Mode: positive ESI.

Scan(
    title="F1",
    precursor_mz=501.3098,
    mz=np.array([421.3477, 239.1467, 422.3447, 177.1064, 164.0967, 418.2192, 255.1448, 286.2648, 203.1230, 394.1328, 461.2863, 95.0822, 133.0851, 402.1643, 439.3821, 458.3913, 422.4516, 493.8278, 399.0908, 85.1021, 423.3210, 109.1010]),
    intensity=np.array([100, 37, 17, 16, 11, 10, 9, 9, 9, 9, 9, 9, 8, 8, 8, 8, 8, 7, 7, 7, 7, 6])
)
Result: [M+H]+ of C23H48O9S; a weak lead is CCCCCCCCCCCCCOCCOCCOCCOCCOCCOS(=O)(=O)O or something close to it. Likely class: Organic sulfuric acids and derivatives. A better scan would help confirm this. Estimated probability 0.54. tR 6.2 min.
Peak assignments: 421.3477: C23H49O6+; 255.1448: C10H23O7+; 133.0851: C6H13O3+; 109.1010: C8H13+; 85.1021: C6H13+
Ranked candidates for C23H48O9S [M+H]+: CCCCCCCCCCCCCOCCOCCOCCOCCOCCOS(=O)(=O)O: 54%; other: 46%

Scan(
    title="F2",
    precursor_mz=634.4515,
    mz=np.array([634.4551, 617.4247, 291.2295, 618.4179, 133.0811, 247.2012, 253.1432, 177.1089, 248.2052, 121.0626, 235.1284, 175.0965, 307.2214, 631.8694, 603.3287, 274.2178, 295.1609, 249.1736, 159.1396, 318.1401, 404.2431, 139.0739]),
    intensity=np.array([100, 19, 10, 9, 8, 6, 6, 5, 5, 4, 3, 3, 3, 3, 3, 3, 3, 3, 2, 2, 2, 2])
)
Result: Best ion formula, uncertain: C33H64NO10+. Estimated probability 0.90. tR 6.6 min.
Peak assignments: 634.4551: precursor; 618.4179: C32H60NO10+; 617.4247: C33H61O10+; 318.1401: C10H24NO10+; 291.2295: C19H31O2+; 274.2178: C18H28NO+; 253.1432: C14H21O4+; 175.0965: C8H15O4+; 159.1396: C9H19O2+; 139.0739: C8H11O2+

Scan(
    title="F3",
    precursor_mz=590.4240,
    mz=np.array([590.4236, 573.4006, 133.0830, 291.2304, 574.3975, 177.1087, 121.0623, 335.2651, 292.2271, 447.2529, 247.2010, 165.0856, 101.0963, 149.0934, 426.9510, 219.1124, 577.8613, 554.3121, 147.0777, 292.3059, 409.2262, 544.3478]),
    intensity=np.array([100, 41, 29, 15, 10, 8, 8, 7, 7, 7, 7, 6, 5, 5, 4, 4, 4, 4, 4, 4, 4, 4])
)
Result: Best ion formula, uncertain: C31H60NO9+. A better scan would help confirm this. Estimated probability 0.77. tR 6.6 min.
Peak assignments: 590.4236: precursor; 574.3975: C30H56NO9+; 573.4006: C31H57O9+; 447.2529: C22H39O9+; 292.2271: C18H30NO2+; 291.2304: C19H31O2+; 101.0963: C6H13O+

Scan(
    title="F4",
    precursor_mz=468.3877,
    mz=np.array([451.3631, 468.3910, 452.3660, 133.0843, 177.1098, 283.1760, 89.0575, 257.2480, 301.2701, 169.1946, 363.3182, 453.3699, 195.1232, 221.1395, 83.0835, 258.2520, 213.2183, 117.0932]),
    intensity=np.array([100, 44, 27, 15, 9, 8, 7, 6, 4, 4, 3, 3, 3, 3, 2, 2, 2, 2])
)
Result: [M+NH4]+ of C24H50O7; a weak lead is Hexaethylene glycol monododecyl ether, CCCCCCCCCCCCOCCOCCOCCOCCOCCOCCO or something close to it. Likely class: Organooxygen compounds. Estimated probability 0.69. tR 6.7 min.
Peak assignments: 468.3910: precursor; 451.3631: C24H51O7+; 283.1760: C12H27O7+; 257.2480: C16H33O2+
Ranked candidates for C24H50O7 [M+NH4]+: Hexaethylene glycol monododecyl ether, CCCCCCCCCCCCOCCOCCOCCOCCOCCOCCO: 69%; other: 31%

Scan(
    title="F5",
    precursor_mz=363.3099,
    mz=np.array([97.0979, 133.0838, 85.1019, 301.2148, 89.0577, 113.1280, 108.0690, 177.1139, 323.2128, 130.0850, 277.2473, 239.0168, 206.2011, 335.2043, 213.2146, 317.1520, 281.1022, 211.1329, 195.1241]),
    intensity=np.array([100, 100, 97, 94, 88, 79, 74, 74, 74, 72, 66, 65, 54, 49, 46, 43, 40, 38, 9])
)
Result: Low-mass fragments fit 89.0577 C4H9O2+, 85.1019 C6H13+. tR 6.7 min.

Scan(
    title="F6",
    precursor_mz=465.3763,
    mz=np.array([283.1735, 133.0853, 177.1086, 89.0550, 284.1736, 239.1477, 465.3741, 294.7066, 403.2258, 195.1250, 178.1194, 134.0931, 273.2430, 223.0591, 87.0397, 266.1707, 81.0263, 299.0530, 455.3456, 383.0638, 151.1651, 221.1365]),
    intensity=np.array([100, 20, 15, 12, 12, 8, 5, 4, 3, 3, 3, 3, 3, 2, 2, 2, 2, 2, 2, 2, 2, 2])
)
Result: Best ion formula, uncertain: C25H53O7+. A better scan would help confirm this. Estimated probability 0.80. tR 6.9 min.
Peak assignments: 465.3741: precursor; 283.1735: C12H27O7+; 239.1477: C10H23O6+
Ranked candidates for C25H52O7 [M+H]+: CCCCCCCCCCCCCOCCOCCOCCOCCOCCOCCO: 7%; CCCCCCCCC(CCCC)OCCOCCOCCOCCOCCOCCO: 3%; CCCCCCCC(CCCCC)OCCOCCOCCOCCOCCOCCO: 3%; CCCCCCC(CCCCC)COCCOCCOCCOCCOCCOCCO: 3%; CC(C)CCCCCCCCCCOCCOCCOCCOCCOCCOCCO: 3%; other: 81%

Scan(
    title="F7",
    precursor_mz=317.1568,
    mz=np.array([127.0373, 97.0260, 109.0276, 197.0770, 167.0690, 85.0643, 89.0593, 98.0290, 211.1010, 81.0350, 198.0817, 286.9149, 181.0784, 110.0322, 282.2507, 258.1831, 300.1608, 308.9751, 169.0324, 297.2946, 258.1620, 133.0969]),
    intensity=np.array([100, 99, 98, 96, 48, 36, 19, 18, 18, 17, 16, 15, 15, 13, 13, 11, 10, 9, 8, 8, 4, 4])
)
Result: Low-mass fragments fit 89.0593 C4H9O2+, 81.0350 C5H5O+. tR 7.1 min.

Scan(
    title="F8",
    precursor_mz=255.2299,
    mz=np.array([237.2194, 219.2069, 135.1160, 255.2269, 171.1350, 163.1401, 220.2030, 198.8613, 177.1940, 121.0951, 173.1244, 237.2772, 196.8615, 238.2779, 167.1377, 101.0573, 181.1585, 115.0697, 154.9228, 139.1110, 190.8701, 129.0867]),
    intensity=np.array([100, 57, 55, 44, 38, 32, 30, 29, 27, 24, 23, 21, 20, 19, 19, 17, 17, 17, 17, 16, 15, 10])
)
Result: Likely formula C16H30O2 ([M+H]+, ion C16H31O2+). Much of the strong signal is not assigned to this ion. tR 7.2 min.

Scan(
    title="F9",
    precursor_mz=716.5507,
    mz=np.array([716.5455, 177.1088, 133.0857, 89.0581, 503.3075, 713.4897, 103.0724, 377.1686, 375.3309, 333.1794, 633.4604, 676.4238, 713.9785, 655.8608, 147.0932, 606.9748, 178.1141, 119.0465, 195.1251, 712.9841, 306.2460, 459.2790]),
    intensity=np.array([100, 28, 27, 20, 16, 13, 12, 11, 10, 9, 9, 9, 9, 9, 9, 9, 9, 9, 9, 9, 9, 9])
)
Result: Best ion formula, uncertain: C36H78NO12+. A better scan would help confirm this. tR 7.2 min.

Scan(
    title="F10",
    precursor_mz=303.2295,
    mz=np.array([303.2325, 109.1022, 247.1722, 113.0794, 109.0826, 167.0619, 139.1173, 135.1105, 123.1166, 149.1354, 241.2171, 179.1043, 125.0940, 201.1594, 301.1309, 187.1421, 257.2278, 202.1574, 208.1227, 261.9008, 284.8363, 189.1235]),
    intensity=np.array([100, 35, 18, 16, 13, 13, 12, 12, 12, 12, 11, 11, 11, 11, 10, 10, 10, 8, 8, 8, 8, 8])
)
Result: Best ion formula, uncertain: C20H31O2+. A better scan would help confirm this. tR 7.2 min.

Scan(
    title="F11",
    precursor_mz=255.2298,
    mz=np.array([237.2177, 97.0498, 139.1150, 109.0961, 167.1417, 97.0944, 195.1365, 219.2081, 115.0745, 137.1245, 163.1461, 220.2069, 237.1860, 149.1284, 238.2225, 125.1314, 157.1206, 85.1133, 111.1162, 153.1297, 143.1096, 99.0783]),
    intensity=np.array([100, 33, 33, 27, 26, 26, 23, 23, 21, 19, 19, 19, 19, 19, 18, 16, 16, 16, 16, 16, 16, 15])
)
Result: Losses from the precursor: H2O to 237.2177, 2 H2O to 219.2081. Low-mass fragments fit 125.1314 C9H17+, 111.1162 C8H15+. tR 7.2 min.

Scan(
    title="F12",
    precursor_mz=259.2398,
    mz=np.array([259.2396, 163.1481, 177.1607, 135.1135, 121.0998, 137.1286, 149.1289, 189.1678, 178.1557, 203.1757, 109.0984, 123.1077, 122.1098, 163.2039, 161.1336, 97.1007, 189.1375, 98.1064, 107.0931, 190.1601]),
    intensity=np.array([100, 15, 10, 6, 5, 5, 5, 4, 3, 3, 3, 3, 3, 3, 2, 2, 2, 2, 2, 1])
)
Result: Ion formula C19H31+; adduct and structure open. A better scan would help confirm this. tR 7.3 min.

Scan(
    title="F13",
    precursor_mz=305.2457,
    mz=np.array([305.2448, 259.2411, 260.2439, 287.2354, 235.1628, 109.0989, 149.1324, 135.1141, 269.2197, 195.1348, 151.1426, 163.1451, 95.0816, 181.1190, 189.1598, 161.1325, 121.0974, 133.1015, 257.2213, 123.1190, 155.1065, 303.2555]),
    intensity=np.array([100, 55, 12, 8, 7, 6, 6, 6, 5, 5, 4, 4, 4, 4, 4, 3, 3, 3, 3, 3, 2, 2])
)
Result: Likely formula C20H32O2 ([M+H]+, ion C20H33O2+). Estimated probability 0.74. tR 7.3 min.
Peak assignments: 305.2448: precursor; 287.2354: C20H31O+; 259.2411: C19H31+; 161.1325: C12H17+; 155.1065: C9H15O2+; 149.1324: C11H17+; 133.1015: C10H13+

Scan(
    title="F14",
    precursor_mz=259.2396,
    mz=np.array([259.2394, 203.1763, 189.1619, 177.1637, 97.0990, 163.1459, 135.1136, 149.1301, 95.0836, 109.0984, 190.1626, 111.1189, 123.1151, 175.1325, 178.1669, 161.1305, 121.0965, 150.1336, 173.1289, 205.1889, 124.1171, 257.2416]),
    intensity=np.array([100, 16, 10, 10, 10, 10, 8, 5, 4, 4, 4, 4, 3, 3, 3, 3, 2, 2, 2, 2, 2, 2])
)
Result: Ion formula C19H31+; adduct and structure open. A better scan would help confirm this. tR 7.3 min.

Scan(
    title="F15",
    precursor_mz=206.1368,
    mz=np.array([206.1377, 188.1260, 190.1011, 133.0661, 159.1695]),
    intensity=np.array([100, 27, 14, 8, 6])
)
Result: Ion formula C9H20NO4+; adduct and structure open. A better scan would help confirm this. tR 7.4 min.

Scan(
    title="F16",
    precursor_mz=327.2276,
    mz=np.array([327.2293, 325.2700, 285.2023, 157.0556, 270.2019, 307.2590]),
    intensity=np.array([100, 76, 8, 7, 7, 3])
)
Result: Best ion formula, uncertain: C20H32NaO2+. Another ion of the same compound would help confirm this. tR 7.4 min.

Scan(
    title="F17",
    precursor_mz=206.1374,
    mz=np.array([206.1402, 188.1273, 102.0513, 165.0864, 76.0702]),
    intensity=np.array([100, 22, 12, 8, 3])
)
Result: Likely formula C9H19NO4 ([M+H]+, ion C9H20NO4+). tR 7.4 min.

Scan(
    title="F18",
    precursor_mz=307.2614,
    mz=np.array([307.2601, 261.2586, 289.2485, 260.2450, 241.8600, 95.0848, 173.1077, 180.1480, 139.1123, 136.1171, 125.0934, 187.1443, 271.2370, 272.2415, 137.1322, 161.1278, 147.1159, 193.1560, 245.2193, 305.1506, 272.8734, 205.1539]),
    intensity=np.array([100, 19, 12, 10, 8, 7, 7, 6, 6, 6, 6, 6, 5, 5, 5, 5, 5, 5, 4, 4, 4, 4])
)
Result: Best ion formula, uncertain: C20H35O2+. tR 7.5 min.

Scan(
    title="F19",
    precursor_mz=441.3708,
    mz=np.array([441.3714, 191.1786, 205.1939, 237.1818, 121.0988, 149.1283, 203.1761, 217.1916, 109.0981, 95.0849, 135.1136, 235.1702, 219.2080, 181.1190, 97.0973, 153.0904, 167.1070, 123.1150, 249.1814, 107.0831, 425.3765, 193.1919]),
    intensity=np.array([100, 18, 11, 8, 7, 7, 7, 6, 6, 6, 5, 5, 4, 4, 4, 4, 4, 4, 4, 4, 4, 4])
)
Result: Ion formula C30H49O2+; adduct and structure open. A better scan would help confirm this. Estimated probability 0.98. tR 7.5 min.
Peak assignments: 441.3714: precursor; 237.1818: C15H25O2+; 235.1702: C15H23O2+; 219.2080: C16H27+; 205.1939: C15H25+; 191.1786: C14H23+; 167.1070: C10H15O2+; 153.0904: C9H13O2+; 123.1150: C9H15+; 95.0849: C7H11+

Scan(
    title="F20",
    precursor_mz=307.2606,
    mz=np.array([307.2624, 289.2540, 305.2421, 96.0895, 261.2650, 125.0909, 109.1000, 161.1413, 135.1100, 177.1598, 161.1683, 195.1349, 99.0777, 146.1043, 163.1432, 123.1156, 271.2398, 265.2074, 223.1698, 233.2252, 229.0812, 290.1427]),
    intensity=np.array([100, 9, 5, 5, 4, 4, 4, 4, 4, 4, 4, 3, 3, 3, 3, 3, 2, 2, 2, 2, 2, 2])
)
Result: Ion formula C20H35O2+; adduct and structure open. A better scan would help confirm this. tR 7.6 min.

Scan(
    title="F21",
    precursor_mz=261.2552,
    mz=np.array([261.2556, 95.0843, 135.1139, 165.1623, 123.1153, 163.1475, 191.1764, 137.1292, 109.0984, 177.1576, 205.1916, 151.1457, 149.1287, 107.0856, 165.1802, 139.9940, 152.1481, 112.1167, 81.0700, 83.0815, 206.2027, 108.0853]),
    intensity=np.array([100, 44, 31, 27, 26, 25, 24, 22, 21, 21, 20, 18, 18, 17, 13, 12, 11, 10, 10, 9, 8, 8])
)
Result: Ion formula C19H33+; adduct and structure open. A better scan would help confirm this. tR 7.6 min.

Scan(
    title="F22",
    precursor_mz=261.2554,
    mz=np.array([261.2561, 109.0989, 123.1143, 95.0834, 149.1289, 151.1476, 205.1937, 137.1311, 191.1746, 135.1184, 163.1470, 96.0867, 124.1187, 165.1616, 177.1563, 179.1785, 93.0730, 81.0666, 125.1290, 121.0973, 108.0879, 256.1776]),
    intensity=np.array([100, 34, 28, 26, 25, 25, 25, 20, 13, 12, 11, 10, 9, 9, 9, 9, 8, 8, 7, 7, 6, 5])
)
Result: Ion formula C19H33+; adduct and structure open. A better scan would help confirm this. tR 7.6 min.

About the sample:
Sample origin: Homo sapiens
Acquired on: maXis
Preparation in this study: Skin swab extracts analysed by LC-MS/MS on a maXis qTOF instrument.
Material: skin swab extract
Study: skin swabs
